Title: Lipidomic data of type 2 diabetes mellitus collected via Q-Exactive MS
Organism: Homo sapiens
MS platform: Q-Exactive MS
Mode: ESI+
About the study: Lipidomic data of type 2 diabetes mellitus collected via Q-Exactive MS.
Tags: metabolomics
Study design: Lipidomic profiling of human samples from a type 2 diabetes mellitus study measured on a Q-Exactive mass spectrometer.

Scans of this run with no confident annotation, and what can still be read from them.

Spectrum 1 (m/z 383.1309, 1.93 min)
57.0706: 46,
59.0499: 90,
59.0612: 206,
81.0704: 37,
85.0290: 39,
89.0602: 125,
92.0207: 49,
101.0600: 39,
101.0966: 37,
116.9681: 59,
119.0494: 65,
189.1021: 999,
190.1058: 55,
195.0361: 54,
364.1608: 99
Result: Fragments with one fitting formula: 89.0602 C4H9O2+. Formula: undetermined. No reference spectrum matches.

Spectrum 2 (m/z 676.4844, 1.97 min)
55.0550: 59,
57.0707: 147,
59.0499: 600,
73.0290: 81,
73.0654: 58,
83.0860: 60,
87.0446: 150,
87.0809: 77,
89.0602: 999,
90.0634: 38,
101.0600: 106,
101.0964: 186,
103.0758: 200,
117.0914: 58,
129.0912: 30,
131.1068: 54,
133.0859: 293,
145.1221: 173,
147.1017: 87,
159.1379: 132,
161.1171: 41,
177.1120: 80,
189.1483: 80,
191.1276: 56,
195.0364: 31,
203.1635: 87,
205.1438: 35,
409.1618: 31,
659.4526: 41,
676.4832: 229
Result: C32H70NO13+; most likely C32H66O13 as [M+NH4]+. No structure assigned. Likely class: Organooxygen compounds.
Candidates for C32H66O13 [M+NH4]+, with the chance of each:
- CCCCOCCOCCOCCOCCOCCOCCOCCOCCOCCOCCOCCOCCOCCCC: 30%
- other: 70%
Peaks:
- 676.4832: C32H70NO13+ (precursor)
- 191.1276: C9H19O4+
- 189.1483: C10H21O3+
- 177.1120: C8H17O4+
- 161.1171: C8H17O3+
- 159.1379: C9H19O2+
- 147.1017: C7H15O3+
- 145.1221: C8H17O2+
- 133.0859: C6H13O3+
- 131.1068: C7H15O2+
- 117.0914: C6H13O2+
- 103.0758: C5H11O2+
- 101.0964: C6H13O+
- 101.0600: C5H9O2+
- 89.0602: C4H9O2+
- 87.0809: C5H11O+
- 87.0446: C4H7O2+
- 83.0860: C6H11+
- 73.0654: C4H9O+
- 73.0290: C3H5O2+
- 59.0499: C3H7O+
- 57.0707: C4H9+
- 55.0550: C4H7+

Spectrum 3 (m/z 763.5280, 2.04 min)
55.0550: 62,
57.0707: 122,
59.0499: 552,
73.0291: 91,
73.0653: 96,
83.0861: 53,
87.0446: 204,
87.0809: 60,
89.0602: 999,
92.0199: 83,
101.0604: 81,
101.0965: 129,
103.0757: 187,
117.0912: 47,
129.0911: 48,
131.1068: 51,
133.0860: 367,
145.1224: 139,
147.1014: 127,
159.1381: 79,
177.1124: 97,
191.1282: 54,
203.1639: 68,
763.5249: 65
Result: Fragments with one fitting formula: 159.1381 C9H19O2+, 145.1224 C8H17O2+, 133.0860 C6H13O3+, 131.1068 C7H15O2+, 103.0757 C5H11O2+, 101.0965 C6H13O+, 101.0604 C5H9O2+, 89.0602 C4H9O2+, 87.0809 C5H11O+, 87.0446 C4H7O2+, 83.0861 C6H11+, 73.0653 C4H9O+, 73.0291 C3H5O2+. Formula: undetermined. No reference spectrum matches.
